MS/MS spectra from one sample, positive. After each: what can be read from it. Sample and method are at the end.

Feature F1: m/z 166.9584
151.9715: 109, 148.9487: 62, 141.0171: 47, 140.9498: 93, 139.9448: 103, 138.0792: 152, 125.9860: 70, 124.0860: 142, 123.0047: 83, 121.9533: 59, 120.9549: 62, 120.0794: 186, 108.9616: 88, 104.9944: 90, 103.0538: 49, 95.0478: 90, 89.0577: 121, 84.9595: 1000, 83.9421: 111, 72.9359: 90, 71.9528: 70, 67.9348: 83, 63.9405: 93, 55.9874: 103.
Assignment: Reads as inorganic or metal-containing ion. (p = 0.65). RT 27.8 min.

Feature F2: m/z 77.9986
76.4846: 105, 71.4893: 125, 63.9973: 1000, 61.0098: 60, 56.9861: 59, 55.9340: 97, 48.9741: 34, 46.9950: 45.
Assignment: Reads as inorganic or metal-containing ion. A better scan would help confirm this. (p = 0.74). RT 27.6 min.

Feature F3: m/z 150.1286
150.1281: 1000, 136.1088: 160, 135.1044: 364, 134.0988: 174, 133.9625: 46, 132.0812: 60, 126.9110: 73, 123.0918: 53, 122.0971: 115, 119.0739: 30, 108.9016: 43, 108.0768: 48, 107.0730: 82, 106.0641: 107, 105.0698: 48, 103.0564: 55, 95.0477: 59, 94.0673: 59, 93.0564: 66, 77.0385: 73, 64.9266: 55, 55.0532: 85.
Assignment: Mass differences fit C2H4 to 122.0971, C2H7N to 105.0698. Fragments with one fitting formula: 105.0698 C8H9+, 77.0385 C6H5+. RT 27.3 min.

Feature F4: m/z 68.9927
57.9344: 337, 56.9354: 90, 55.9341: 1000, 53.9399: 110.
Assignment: Reads as inorganic or metal-containing ion. (p = 0.80). RT 27.9 min.

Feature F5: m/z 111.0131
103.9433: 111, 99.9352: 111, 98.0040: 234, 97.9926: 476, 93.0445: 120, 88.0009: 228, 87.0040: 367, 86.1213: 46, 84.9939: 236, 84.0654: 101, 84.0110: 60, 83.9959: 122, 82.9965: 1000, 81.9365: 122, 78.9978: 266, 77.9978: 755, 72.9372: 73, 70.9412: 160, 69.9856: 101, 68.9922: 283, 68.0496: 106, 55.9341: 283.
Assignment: Not annotated. RT 27.8 min.

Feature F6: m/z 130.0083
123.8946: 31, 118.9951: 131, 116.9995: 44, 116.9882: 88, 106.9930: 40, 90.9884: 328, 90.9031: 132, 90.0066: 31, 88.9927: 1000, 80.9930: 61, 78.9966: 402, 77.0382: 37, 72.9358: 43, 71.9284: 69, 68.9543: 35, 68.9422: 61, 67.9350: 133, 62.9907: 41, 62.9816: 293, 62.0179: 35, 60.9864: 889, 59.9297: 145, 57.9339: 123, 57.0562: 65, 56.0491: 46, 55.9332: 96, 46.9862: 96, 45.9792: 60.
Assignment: Reads as inorganic or metal-containing ion. A better scan would help confirm this. (p = 0.78). RT 27.7 min.

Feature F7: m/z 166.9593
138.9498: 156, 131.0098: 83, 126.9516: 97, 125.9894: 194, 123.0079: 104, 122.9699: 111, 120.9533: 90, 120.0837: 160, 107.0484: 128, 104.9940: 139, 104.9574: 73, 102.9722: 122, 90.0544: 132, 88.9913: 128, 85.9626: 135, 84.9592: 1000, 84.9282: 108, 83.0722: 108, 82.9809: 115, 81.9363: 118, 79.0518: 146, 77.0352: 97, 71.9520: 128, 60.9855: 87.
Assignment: Reads as inorganic or metal-containing ion. A better scan would help confirm this. (p = 0.78). RT 28.8 min.

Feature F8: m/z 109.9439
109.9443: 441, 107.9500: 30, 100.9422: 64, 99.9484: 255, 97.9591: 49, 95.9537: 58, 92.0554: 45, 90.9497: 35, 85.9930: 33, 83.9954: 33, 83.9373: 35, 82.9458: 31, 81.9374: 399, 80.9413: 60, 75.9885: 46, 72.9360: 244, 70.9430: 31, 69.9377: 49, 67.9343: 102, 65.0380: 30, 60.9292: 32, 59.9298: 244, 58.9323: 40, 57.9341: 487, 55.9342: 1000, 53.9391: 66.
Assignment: Reads as inorganic or metal-containing ion. (p = 0.80). RT 27.5 min.

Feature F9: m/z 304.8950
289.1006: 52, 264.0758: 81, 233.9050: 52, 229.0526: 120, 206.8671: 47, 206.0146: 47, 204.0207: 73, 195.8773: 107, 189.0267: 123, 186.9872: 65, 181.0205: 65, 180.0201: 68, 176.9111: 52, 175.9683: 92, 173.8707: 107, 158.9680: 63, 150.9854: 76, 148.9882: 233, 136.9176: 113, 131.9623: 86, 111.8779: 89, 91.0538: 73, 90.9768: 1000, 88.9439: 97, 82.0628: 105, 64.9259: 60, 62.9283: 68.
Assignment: Reads as inorganic or metal-containing ion. (p = 0.65). RT 27.4 min.

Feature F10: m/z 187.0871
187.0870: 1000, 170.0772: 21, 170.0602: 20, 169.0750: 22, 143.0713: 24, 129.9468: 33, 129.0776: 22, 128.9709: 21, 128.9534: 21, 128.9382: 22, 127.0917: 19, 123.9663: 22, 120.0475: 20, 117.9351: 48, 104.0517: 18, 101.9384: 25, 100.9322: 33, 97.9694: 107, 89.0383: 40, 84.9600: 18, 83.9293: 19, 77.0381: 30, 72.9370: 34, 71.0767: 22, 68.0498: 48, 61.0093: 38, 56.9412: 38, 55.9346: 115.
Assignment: Ion formula probably C11H11N2O+. A better scan would help confirm this. RT 29.5 min.

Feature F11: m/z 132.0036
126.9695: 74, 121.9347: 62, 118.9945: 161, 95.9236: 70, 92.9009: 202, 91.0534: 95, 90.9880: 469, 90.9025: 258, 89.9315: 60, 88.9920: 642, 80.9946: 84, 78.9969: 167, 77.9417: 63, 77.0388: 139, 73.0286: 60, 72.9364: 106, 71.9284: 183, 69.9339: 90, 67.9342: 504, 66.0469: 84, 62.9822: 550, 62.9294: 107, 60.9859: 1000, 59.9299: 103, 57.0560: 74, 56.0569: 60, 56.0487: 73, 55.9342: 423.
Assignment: Unknown. RT 27.5 min.

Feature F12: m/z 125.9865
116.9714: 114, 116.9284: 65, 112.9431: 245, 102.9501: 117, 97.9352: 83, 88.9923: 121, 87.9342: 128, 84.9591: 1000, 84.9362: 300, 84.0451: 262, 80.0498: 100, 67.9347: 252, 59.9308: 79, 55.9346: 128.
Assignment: Reads as inorganic or metal-containing ion. (p = 0.65). RT 27.6 min.

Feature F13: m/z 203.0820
203.0818: 516 precursor, 186.0757: 57, 185.0717: 1000 C11H9N2O+ (H2O lost), 166.9593: 62, 162.9749: 52, 161.0024: 67, 160.9779: 55, 160.9682: 59, 157.0734: 54, 156.9730: 58, 143.0543: 50, 142.9568: 54, 141.9562: 52, 133.0723: 45, 131.0672: 45, 130.0652: 112 C9H8N+ (C2H3NO2 lost), 129.0602: 41, 124.0375: 44, 106.9931: 64, 105.0456: 89 C6H5N2+ (C5H6O2 lost), 104.9586: 41, 103.0561: 67, 90.0413: 48, 89.0426: 58, 84.9588: 64, 82.0150: 44, 76.0295: 46, 60.0443: 50 C2H6NO+.
Assignment: [M+H]+ of C11H10N2O2; best candidate, uncertain: Vasicinone, O=c1c2ccccc2nc2n1CCC2O. (p = 0.58). RT 29.3 min.
Candidates for C11H10N2O2 [M+H]+, with the chance of each: Vasicinone, O=c1c2ccccc2nc2n1CCC2O (0.58); not listed (0.42)

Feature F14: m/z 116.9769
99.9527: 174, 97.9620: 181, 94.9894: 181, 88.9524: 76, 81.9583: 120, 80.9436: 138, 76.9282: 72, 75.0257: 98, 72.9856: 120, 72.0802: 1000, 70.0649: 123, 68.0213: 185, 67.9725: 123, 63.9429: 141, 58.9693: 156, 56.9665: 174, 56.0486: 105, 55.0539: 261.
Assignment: Unknown. RT 29.8 min.

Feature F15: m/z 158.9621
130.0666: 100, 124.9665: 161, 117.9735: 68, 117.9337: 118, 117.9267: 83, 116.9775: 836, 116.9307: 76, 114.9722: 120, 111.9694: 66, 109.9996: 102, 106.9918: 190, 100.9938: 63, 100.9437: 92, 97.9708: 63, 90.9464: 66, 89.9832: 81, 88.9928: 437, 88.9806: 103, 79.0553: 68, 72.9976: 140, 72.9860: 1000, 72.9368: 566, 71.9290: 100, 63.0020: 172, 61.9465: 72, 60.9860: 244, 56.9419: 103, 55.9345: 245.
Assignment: Reads as inorganic or metal-containing ion. (p = 0.80). RT 27.9 min.

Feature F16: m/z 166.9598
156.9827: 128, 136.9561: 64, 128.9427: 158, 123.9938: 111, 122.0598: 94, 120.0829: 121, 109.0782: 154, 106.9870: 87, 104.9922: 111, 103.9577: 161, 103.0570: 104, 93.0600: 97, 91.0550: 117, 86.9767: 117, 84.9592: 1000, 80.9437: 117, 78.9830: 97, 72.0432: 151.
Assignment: Reads as inorganic or metal-containing ion. A better scan would help confirm this. (p = 0.77). RT 29.8 min.

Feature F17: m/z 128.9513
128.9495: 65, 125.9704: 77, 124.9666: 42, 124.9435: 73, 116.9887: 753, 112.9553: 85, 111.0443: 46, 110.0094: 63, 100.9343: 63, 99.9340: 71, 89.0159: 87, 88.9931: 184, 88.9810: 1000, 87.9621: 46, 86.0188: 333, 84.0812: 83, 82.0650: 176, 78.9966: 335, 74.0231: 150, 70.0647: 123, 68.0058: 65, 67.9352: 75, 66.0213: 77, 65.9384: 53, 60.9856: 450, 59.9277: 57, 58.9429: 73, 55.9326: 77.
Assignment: Reads as inorganic or metal-containing ion. (p = 0.80). RT 28.1 min.

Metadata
Species: Pseudomonas aeruginosa
Acquired on: timsTOF Pro
Study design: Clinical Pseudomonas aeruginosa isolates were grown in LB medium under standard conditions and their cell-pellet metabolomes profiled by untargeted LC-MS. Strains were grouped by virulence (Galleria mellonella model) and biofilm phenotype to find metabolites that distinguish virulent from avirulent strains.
Medium: LB medium
Extract: methanol
Strain: isolate MHH17546
Method: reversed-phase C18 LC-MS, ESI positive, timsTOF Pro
Time: grown to OD600 about 2
Material: bacterial cell pellet
Title: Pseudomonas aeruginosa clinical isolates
